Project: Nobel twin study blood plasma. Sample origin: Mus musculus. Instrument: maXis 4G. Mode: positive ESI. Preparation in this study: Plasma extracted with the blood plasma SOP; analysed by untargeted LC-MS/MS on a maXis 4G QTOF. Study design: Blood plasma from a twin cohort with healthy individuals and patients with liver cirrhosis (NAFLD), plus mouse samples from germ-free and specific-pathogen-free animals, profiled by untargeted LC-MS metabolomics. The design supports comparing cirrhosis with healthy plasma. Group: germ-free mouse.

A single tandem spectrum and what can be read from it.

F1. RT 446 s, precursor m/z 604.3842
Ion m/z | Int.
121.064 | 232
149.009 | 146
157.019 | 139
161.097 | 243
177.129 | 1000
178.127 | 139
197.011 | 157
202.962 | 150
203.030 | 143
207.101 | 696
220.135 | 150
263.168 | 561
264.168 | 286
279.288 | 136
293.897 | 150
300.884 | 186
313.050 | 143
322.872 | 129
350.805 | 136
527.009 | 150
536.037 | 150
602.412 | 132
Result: Best ion formula, uncertain: C34H54NO8+.
